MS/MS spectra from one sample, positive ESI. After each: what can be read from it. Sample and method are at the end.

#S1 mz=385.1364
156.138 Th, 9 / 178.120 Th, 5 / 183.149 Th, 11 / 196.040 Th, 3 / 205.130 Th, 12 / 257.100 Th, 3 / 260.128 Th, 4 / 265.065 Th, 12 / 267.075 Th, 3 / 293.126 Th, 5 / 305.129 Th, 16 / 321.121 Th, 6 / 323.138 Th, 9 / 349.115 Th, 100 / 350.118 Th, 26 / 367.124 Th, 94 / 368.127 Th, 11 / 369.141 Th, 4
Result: Losses from the precursor: H2O to 367.124, 2 H2O to 349.115. RT 3.9 min.

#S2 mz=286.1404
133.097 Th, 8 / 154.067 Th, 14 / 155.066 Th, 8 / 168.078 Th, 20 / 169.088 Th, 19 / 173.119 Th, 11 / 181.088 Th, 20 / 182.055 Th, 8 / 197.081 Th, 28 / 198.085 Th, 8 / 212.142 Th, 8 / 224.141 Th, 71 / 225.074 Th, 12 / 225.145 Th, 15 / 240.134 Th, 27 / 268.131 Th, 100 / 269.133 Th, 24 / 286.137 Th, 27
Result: C17H20NO3+; most likely C17H19NO3 as [M+H]+. No structure assigned. RT 4.0 min.
Annotated peaks: 212.142 C15H18N+ loss of C2H2O3; 224.141 C16H18N+ loss of CH2O3; 268.131 C17H18NO2+ loss of H2O
Ranked candidates for C17H19NO3 [M+H]+: 1-(4-butylphenyl)-6-methyl-4-oxopyridine-3-carboxylic acid, CCCCc1ccc(-n2cc(C(=O)O)c(=O)cc2C)cc1: 0.20; not listed: 0.80

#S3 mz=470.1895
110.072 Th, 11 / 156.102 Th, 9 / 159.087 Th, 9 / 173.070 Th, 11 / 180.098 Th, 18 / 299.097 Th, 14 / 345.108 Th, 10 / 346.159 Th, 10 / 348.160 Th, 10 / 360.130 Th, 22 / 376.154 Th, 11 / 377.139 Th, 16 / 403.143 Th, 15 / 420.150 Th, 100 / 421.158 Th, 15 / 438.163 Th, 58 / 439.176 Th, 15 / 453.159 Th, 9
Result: Losses from the precursor: CH4O to 438.163. Candidate ion formulas, none certain: C24H28N3O7+ (96% of fragment height). If right, neutral C24H27N3O7, [M+H]+. If C24H28N3O7+: assigned ions: 438.163 C23H24N3O6+, 420.150 C23H22N3O5+, 377.139 C23H21O5+, 376.154 C23H22NO4+, 348.160 C22H22NO3+, 180.098 C5H14N3O4+, 173.070 C10H9N2O+, 156.102 C8H14NO2+, 110.072 C5H8N3+. RT 4.0 min.

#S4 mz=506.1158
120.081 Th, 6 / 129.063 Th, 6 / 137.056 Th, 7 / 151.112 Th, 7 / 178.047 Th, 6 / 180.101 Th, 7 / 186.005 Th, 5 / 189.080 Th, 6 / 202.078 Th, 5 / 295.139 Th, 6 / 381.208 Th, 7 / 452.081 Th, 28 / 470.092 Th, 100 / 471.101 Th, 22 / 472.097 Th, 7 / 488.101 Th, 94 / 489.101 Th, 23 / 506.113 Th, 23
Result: Fragments with one fitting formula: 151.112 C10H15O+, 120.081 C8H10N+. RT 4.1 min.

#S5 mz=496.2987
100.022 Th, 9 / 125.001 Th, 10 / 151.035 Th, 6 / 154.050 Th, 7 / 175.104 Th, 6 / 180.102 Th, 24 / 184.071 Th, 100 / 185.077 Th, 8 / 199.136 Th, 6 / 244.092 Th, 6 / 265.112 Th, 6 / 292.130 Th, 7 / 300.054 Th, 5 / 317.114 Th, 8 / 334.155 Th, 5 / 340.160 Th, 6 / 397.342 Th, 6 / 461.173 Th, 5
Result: Tentative composition C23H47NO8P+. Likely class: Glycerophospholipids. RT 4.2 min.
Annotated peaks: 154.050 C7H8NO3+; 180.102 C10H14NO2+; 244.092 C7H19NO6P+; 292.130 C12H23NO5P+

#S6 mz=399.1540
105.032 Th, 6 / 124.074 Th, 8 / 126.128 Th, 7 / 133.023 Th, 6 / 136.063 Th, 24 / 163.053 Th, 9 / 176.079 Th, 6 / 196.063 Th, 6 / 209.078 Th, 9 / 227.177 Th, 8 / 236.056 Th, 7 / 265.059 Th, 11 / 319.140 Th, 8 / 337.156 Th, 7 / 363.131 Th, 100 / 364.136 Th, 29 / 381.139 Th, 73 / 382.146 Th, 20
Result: C21H23N2O6+; most likely C21H22N2O6 as [M+H]+. No structure assigned. RT 4.3 min.
Annotated peaks: 105.032 C7H5O+; 124.074 C7H10NO+; 126.128 C8H16N+; 133.023 C3H5N2O4+; 163.053 C13H7+; 209.078 C6H13N2O6+ loss of C15H10; 236.056 C11H10NO5+ loss of C10H13NO; 265.059 C15H9N2O3+ loss of C6H14O3; 337.156 C20H21N2O3+ loss of CH2O3; 363.131 C21H19N2O4+ loss of 2 H2O; 381.139 C21H21N2O5+ loss of H2O

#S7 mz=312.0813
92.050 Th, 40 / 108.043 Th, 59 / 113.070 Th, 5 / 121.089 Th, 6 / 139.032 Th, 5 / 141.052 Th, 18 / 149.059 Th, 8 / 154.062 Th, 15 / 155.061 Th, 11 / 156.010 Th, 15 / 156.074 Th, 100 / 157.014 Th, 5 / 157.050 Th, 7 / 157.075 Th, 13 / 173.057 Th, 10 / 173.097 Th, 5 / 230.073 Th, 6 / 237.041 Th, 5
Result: Tentative composition C12H15N4O4S+. The selected precursor is its M+1 isotope peak. RT 4.3 min.

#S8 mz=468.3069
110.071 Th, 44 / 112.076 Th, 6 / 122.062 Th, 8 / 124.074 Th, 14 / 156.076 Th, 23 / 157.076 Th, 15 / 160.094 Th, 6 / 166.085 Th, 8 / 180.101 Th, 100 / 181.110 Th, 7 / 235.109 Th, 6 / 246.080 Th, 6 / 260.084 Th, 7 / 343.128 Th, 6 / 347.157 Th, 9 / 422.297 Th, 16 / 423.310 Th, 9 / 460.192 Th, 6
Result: C24H42N3O6+; most likely C24H41N3O6 as [M+H]+. No structure assigned. This scan alone may not settle the call. RT 4.3 min.
Annotated peaks: 110.071 C5H8N3+; 124.074 C7H10NO+; 156.076 C6H10N3O2+; 157.076 C10H9N2+; 166.085 C9H12NO2+; 180.101 C10H14NO2+; 422.297 C23H40N3O4+ loss of CH2O2

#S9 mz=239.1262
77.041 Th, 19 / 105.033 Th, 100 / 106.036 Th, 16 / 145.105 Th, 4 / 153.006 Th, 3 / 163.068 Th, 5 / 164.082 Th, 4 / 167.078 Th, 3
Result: Tentative composition C13H19O4+. Likely class: Benzene and substituted derivatives. RT 4.8 min.
Annotated peaks: 105.033 C7H5O+ loss of C6H14O3
Ranked candidates for C13H18O4 [M+H]+: 2-(2-hydroxypropoxy)propyl benzoate, CC(O)COC(C)COC(=O)c1ccccc1: 0.11; not listed: 0.89

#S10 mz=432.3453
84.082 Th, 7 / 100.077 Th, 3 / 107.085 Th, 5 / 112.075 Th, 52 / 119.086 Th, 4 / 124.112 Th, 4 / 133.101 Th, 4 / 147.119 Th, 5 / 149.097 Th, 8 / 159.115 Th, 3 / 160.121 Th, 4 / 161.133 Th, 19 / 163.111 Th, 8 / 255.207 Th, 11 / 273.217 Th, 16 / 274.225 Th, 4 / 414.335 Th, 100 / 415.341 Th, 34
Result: Tentatively CC1CNC2C(C)C3C(CC4C5CCC6CC(O)CCC6(C)C5CCC43C)OC2(O)C1 or a related isomer (C27H45NO3, [M+H]+). Likely class: Steroids and steroid derivatives. RT 4.8 min.
Annotated peaks: 107.085 C8H11+; 112.075 C6H10NO+; 124.112 C8H14N+; 133.101 C10H13+; 149.097 C10H13O+; 161.133 C12H17+; 163.111 C11H15O+; 414.335 C27H44NO2+ loss of H2O
Ranked candidates for C27H45NO3 [M+H]+: CC1CNC2C(C)C3C(CC4C5CCC6CC(O)CCC6(C)C5CCC43C)OC2(O)C1: 0.35; CC1CNC2(CC1O)OC1CC3C4CCC5CC(O)CCC5(C)C4CCC3(C)C1C2C: 0.06; Peimine, CC1CCC2N(C1)CC1C3CC4C(CC(O)C5CC(O)CCC54C)C3CCC1C2(C)O: 0.03; not listed: 0.56

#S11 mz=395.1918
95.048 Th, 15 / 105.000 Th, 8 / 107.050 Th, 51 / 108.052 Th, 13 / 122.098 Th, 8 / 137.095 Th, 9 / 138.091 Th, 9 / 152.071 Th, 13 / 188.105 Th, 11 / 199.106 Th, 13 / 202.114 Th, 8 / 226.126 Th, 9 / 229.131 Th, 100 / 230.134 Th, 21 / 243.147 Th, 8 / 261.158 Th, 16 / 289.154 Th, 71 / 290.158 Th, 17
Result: C23H27N2O4+; most likely C23H26N2O4 as [M+H]+. No structure assigned. This scan alone may not settle the call. RT 5.3 min.
Annotated peaks: 95.048 C6H7O+; 107.050 C7H7O+; 122.098 C8H12N+; 137.095 C9H13O+; 138.091 C8H12NO+; 152.071 C8H10NO2+; 188.105 C12H14NO+; 199.106 C9H15N2O3+ loss of C14H12O; 229.131 C14H17N2O+ loss of C9H10O3; 243.147 C15H19N2O+ loss of C8H8O3; 261.158 C15H21N2O2+ loss of C8H6O2; 289.154 C16H21N2O3+ loss of C7H6O

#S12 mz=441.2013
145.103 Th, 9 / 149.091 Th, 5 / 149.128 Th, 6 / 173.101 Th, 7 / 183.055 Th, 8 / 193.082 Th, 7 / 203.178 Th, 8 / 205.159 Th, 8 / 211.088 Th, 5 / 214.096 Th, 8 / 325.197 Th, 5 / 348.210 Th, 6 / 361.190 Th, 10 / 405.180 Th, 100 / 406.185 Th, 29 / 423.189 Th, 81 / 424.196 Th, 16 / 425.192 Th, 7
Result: C24H29N2O6+; most likely C24H28N2O6 as [M+H]+. No structure assigned. RT 5.3 min.
Annotated peaks: 149.091 C5H13N2O3+; 149.128 C6H17N2O2+; 183.055 C11H7N2O+; 193.082 C6H13N2O5+; 203.178 C15H23+; 205.159 C14H21O+; 211.088 C13H11N2O+; 361.190 C23H25N2O2+ loss of CH4O4; 405.180 C24H25N2O4+ loss of 2 H2O; 423.189 C24H27N2O5+ loss of H2O

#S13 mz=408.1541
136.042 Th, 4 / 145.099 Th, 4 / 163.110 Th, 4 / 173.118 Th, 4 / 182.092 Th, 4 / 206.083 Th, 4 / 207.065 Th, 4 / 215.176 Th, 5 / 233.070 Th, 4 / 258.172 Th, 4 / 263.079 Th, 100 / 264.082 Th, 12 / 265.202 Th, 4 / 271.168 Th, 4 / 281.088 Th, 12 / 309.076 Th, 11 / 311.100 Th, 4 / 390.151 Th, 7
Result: C22H22N3O5+; most likely C22H21N3O5 as [M+H]+. No structure assigned. This scan alone may not settle the call. RT 5.5 min.
Annotated peaks: 263.079 C16H11N2O2+ loss of C6H11NO3; 309.076 C18H13O5+ loss of C4H9N3
Ranked candidates for C22H21N3O5 [M+H]+: CC(C)C(NC(=O)c1cc2c([nH]c3ccccc32)c(-c2ccc(CO)o2)n1)C(=O)O (in silico): 0.18; not listed: 0.82

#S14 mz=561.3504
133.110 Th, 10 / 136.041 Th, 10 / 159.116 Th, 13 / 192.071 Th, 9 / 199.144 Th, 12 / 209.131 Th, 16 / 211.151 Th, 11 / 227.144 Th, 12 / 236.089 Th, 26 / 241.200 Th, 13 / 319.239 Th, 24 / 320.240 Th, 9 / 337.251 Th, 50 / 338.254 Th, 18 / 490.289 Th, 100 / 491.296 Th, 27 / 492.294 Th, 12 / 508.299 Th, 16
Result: C31H49N2O7+; most likely C31H45NO7 as [M+NH4]+. No structure assigned. Likely class: Steroids and steroid derivatives. This scan alone may not settle the call. RT 5.7 min.
Annotated peaks: 159.116 C12H15+; 199.144 C10H19N2O2+; 209.131 C16H17+; 236.089 C12H14NO4+; 320.240 C16H34NO5+; 337.251 C24H33O+; 491.296 C28H43O7+ loss of C3H6N2
Ranked candidates for C31H45NO7 [M+NH4]+: CC(CCC(=O)Nc1ccc(O)c(C(=O)O)c1)C1CCC2C3C(O)CC4CC(O)CCC4(C)C3CC(O)C12C (in silico): 0.12; not listed: 0.88

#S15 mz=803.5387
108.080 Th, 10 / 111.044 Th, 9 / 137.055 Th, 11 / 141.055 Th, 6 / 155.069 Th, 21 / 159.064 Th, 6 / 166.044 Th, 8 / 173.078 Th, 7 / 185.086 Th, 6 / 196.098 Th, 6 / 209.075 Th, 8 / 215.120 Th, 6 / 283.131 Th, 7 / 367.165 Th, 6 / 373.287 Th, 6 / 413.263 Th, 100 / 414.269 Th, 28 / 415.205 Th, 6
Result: Tentative composition C48H76NaO8+. RT 5.8 min.
Annotated peaks: 111.044 C6H7O2+; 137.055 C6H10NaO2+; 141.055 C7H9O3+; 159.064 C7H11O4+; 173.078 C6H14NaO4+; 413.263 C24H38NaO4+

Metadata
Listed for the study as a whole: Homo sapiens, Bacteria
Acquired on: Orbitrap Fusion
Preparation in this study: Fecal samples; TMT MS3 quantitative proteomics on Orbitrap Fusion; metabolomics by LC-MS/MS on Bruker Maxis qTOF.
Title: UC Severity Multiomics MSV000082094
Tags: Ulcerative Colitis, Metaproteomics, Quantitative Proteomics
